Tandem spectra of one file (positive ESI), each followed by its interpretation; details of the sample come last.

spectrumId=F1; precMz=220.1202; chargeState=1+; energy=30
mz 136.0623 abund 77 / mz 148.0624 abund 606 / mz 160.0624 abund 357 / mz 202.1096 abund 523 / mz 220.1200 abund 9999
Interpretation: C10H14N5O+; most likely C10H13N5O as [M+H]+. No structure assigned. Confidence 0.78. RT 25 s.
Ranked candidates for C10H13N5O [M+H]+: 0.44 Zeatin, CC(=CCNc1nc[nH]c2ncnc1-2)CO; 0.56 other
Annotated peaks: 136.0623 C5H6N5+; 148.0624 C6H6N5+; 160.0624 C7H6N5+; 202.1096 C10H12N5+; 220.1200 C10H14N5O+ (precursor)

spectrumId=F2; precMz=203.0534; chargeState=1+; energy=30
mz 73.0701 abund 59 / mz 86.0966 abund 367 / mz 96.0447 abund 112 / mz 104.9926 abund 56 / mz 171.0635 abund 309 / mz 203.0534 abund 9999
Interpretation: Fragments with one fitting formula: 96.0447 C5H6NO+. Formula: undetermined. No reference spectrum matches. RT 24 s.

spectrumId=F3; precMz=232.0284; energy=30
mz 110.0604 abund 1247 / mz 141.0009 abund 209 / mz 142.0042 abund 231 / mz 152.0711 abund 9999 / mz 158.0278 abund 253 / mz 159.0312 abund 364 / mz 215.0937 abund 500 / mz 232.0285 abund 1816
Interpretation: [M+H]+ of C8H9NO5S, probably Paracetamol sulfate, CC(=O)Nc1ccc(OS(=O)(=O)O)cc1. Confidence 0.86. The spectrum may be mixed. RT 23 s.
Ranked candidates for C8H9NO5S [M+H]+: 0.86 Paracetamol sulfate, CC(=O)Nc1ccc(OS(=O)(=O)O)cc1; 0.14 other
Annotated peaks: 110.0604 C6H8NO+; 152.0711 C8H10NO2+ (*Oc1ccc(NC(C)=O)cc1); 232.0285 C8H10NO5S+ (precursor)

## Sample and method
Species: Homo sapiens
Mass spectrometer: Thermo Q Exactive Plus Orbitrap
Time: time point 8
Material: jejunum lumen supernatant
Method: CSH, positive mode
Sample: factor: Time point 8
Study: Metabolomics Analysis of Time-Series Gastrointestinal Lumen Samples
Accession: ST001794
